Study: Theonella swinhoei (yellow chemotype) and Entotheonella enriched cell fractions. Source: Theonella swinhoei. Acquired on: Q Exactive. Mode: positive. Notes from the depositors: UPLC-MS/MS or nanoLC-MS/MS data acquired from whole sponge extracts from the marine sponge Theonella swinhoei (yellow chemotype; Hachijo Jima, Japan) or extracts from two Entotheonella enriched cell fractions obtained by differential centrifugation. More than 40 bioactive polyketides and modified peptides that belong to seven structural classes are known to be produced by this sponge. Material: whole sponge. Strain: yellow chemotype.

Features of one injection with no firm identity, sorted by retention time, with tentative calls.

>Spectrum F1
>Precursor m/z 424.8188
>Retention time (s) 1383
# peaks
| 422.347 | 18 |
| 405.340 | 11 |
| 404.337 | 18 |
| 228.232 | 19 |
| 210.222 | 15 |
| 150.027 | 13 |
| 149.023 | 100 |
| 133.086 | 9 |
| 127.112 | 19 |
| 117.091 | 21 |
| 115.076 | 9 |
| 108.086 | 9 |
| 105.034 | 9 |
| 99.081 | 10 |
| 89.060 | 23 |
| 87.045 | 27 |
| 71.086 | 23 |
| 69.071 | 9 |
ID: By mass alone: 127.112 C8H15O+, 117.091 C6H13O2+, 115.076 C6H11O2+, 99.081 C6H11O+, 89.060 C4H9O2+, 87.045 C4H7O2+, 71.086 C5H11+, 69.071 C5H9+. Possible markers: 89.060 (polyethylene glycol unit).

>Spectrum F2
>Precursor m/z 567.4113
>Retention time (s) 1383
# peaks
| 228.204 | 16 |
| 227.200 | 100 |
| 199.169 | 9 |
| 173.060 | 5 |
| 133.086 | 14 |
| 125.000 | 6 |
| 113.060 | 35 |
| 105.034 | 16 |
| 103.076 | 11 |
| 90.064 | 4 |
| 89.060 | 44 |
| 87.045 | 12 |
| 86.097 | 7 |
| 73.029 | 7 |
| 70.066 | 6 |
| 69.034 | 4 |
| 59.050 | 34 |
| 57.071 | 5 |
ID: By mass alone: 113.060 C6H9O2+, 103.076 C5H11O2+, 89.060 C4H9O2+, 87.045 C4H7O2+, 86.097 C5H12N+, 73.029 C3H5O2+, 70.066 C4H8N+, 59.050 C3H7O+. Possible markers: 89.060 (polyethylene glycol unit).

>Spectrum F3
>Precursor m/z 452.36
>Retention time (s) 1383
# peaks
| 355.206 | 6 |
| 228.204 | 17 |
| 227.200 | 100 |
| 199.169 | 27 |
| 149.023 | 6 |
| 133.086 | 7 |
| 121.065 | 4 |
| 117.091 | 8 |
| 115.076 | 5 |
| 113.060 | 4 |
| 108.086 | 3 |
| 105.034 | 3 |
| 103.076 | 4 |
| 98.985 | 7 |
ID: By mass alone: 117.091 C6H13O2+.

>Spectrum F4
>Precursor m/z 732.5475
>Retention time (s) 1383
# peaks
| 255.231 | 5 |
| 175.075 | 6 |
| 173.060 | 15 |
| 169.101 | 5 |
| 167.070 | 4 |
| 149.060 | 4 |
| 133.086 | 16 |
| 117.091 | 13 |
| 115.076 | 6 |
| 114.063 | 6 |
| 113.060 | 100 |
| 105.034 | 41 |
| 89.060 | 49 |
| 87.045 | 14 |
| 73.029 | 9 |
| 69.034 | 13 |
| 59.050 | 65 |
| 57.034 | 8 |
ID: By mass alone: 117.091 C6H13O2+, 115.076 C6H11O2+, 113.060 C6H9O2+, 89.060 C4H9O2+, 87.045 C4H7O2+, 73.029 C3H5O2+, 69.034 C4H5O+, 59.050 C3H7O+, 57.034 C3H5O+. Possible markers: 89.060 (polyethylene glycol unit).

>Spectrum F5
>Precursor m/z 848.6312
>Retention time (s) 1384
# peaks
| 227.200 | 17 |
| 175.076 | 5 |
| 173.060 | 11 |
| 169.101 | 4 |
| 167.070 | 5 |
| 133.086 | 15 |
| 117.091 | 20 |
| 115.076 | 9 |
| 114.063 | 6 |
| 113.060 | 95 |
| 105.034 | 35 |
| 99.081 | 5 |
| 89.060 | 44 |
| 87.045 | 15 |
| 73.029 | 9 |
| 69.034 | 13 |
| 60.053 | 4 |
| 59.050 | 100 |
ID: By mass alone: 117.091 C6H13O2+, 115.076 C6H11O2+, 113.060 C6H9O2+, 99.081 C6H11O+, 89.060 C4H9O2+, 87.045 C4H7O2+, 73.029 C3H5O2+, 69.034 C4H5O+, 59.050 C3H7O+. Possible markers: 89.060 (polyethylene glycol unit).

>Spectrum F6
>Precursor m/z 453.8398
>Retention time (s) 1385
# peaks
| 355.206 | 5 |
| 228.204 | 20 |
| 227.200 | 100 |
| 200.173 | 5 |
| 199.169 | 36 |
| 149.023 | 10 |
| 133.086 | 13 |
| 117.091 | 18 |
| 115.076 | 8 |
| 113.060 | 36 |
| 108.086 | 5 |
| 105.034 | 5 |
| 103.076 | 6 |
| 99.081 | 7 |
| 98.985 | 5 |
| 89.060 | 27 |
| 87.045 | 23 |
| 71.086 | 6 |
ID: By mass alone: 117.091 C6H13O2+, 115.076 C6H11O2+, 113.060 C6H9O2+, 103.076 C5H11O2+, 99.081 C6H11O+, 89.060 C4H9O2+, 87.045 C4H7O2+, 71.086 C5H11+. Possible markers: 89.060 (polyethylene glycol unit).

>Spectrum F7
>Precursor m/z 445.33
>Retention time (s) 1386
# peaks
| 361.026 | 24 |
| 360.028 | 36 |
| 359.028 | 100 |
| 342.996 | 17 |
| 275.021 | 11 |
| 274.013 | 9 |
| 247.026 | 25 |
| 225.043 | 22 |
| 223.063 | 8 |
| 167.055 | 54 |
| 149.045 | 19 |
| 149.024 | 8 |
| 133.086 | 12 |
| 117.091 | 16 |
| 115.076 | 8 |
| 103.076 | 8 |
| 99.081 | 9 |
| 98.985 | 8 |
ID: Reads as siloxane background ion.

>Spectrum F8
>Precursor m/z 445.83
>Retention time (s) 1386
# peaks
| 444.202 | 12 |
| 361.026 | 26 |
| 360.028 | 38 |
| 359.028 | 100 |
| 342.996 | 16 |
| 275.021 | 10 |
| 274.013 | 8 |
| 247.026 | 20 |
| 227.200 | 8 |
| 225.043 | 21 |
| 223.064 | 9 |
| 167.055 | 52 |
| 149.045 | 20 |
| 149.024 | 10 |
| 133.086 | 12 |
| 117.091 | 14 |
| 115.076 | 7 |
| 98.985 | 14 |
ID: Reads as siloxane background ion.

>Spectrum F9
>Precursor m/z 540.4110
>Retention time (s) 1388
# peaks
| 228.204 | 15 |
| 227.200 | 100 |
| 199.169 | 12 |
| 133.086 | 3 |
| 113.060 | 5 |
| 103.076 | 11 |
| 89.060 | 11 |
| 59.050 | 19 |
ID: By mass alone: 113.060 C6H9O2+, 103.076 C5H11O2+, 89.060 C4H9O2+, 59.050 C3H7O+.

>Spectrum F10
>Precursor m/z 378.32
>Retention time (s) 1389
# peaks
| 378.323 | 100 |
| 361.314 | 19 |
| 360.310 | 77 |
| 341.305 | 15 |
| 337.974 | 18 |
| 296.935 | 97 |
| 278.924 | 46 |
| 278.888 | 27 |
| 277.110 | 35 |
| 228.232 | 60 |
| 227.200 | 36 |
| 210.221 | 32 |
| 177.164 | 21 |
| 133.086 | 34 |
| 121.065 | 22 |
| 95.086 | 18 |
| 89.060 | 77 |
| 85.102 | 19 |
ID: By mass alone: 121.065 C8H9O+, 95.086 C7H11+, 89.060 C4H9O2+, 85.102 C6H13+. Possible markers: 89.060 (polyethylene glycol unit).

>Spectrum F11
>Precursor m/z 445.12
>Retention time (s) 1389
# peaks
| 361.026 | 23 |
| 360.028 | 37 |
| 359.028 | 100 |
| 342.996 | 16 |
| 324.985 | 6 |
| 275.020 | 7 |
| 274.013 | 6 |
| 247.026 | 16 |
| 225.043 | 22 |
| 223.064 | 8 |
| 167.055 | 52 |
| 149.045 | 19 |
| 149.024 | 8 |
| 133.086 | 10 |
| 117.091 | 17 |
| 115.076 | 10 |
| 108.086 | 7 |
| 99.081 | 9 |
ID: Reads as siloxane background ion.

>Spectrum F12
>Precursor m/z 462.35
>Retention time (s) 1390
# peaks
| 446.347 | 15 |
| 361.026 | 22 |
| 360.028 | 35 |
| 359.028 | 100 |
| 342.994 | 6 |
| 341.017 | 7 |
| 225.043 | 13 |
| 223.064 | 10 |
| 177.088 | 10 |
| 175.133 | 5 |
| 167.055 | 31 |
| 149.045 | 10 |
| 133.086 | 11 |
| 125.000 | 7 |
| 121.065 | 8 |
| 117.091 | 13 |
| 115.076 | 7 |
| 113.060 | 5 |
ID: Reads as siloxane background ion.

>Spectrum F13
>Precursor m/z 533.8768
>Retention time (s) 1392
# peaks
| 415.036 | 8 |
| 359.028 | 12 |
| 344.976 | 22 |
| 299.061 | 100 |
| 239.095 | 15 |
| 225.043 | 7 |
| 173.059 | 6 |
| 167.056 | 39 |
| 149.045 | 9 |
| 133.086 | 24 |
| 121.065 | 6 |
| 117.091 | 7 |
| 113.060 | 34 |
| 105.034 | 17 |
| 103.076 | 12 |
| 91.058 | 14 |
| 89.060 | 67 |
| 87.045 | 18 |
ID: By mass alone: 121.065 C8H9O+, 117.091 C6H13O2+, 113.060 C6H9O2+, 103.076 C5H11O2+, 89.060 C4H9O2+, 87.045 C4H7O2+. Possible markers: 89.060 (polyethylene glycol unit).

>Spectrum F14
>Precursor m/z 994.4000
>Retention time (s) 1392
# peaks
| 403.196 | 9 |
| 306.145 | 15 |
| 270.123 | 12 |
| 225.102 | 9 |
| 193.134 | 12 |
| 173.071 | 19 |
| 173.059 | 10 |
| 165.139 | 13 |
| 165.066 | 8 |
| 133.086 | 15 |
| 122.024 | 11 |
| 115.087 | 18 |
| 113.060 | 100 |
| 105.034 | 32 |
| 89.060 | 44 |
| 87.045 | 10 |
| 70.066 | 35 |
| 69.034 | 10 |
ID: By mass alone: 122.024 C6H4NO2+, 115.087 C5H11N2O+, 113.060 C6H9O2+, 89.060 C4H9O2+, 87.045 C4H7O2+, 70.066 C4H8N+, 69.034 C4H5O+. Possible markers: 89.060 (polyethylene glycol unit), 70.066 (proline immonium).

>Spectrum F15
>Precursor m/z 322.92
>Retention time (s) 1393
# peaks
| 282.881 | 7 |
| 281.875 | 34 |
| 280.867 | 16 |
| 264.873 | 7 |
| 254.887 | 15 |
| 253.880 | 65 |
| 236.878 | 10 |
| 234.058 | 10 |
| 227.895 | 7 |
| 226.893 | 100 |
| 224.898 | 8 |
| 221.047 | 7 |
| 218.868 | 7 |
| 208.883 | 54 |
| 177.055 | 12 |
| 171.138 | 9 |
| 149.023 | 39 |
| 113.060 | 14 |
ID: By mass alone: 113.060 C6H9O2+.

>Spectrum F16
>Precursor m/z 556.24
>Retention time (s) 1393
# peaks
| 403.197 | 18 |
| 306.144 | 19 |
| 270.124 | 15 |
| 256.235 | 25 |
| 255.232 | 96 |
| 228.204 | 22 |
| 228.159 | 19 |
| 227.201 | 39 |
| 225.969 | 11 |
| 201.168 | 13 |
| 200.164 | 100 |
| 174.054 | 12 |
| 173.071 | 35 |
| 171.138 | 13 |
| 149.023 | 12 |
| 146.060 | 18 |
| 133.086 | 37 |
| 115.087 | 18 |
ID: By mass alone: 115.087 C5H11N2O+.

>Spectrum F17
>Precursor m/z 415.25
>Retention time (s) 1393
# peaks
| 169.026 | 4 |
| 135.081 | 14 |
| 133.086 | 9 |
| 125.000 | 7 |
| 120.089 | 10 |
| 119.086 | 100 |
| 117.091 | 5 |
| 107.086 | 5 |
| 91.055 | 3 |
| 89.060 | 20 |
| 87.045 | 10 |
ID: By mass alone: 119.086 C9H11+, 89.060 C4H9O2+, 87.045 C4H7O2+. Possible markers: 89.060 (polyethylene glycol unit).

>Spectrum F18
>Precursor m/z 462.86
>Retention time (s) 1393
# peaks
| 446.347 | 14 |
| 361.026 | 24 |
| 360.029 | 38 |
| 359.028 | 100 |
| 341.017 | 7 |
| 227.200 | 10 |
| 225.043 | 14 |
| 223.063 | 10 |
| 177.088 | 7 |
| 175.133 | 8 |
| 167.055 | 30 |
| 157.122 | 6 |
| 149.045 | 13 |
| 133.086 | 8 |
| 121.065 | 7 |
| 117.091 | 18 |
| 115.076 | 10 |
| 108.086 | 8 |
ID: By mass alone: 121.065 C8H9O+, 117.091 C6H13O2+, 115.076 C6H11O2+.

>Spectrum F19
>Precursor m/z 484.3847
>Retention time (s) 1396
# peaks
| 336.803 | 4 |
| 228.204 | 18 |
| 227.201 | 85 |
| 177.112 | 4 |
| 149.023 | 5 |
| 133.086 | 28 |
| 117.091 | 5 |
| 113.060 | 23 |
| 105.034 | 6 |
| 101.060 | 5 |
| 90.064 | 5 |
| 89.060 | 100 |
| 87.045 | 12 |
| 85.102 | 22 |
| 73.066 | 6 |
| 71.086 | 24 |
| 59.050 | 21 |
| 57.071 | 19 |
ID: By mass alone: 113.060 C6H9O2+, 89.060 C4H9O2+, 87.045 C4H7O2+, 85.102 C6H13+, 73.066 C4H9O+, 71.086 C5H11+, 59.050 C3H7O+. Possible markers: 89.060 (polyethylene glycol unit).

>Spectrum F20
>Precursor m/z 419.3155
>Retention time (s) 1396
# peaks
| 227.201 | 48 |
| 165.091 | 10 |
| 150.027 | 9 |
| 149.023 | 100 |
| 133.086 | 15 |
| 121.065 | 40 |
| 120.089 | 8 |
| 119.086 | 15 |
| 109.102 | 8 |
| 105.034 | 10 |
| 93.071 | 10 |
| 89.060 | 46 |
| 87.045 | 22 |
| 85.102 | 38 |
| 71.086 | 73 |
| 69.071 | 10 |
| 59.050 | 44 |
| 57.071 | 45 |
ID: By mass alone: 121.065 C8H9O+, 119.086 C9H11+, 109.102 C8H13+, 93.071 C7H9+, 89.060 C4H9O2+, 87.045 C4H7O2+, 85.102 C6H13+, 71.086 C5H11+, 69.071 C5H9+. Possible markers: 89.060 (polyethylene glycol unit).

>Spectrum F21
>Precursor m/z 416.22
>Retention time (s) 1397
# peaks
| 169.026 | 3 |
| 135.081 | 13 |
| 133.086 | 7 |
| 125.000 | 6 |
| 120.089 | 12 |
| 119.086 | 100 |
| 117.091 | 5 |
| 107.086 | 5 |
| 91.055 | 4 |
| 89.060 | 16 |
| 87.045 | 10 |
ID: By mass alone: 119.086 C9H11+, 89.060 C4H9O2+, 87.045 C4H7O2+. Possible markers: 89.060 (polyethylene glycol unit).

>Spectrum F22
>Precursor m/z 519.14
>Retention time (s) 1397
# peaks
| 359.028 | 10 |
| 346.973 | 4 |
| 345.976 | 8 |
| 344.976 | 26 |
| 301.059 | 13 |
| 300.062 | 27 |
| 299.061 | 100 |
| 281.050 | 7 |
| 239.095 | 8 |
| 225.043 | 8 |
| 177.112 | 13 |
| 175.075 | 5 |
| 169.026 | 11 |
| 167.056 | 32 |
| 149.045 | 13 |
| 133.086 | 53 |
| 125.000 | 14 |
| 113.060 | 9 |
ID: Reads as siloxane background ion.

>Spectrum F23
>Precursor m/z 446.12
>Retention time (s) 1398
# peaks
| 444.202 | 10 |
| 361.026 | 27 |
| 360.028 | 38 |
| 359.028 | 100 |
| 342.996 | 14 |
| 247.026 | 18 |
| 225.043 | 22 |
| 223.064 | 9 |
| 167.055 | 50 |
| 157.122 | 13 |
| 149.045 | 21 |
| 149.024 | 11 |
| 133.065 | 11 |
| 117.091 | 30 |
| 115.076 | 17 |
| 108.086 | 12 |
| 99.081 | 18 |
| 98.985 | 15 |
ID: Reads as siloxane background ion.

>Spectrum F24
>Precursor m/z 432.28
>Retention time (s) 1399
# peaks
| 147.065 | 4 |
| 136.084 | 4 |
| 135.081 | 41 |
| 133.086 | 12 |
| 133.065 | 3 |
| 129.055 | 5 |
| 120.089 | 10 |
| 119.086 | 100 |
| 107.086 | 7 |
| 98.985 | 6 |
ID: By mass alone: 129.055 C6H9O3+, 119.086 C9H11+, 107.086 C8H11+.

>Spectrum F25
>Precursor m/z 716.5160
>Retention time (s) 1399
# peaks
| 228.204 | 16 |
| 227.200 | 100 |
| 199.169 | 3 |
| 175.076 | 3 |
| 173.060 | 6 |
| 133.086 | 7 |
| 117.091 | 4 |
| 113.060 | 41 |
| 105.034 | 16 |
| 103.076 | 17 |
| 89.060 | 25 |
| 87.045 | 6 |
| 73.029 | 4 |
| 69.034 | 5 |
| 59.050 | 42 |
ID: By mass alone: 113.060 C6H9O2+, 103.076 C5H11O2+, 89.060 C4H9O2+, 87.045 C4H7O2+, 69.034 C4H5O+, 59.050 C3H7O+. Possible markers: 89.060 (polyethylene glycol unit).
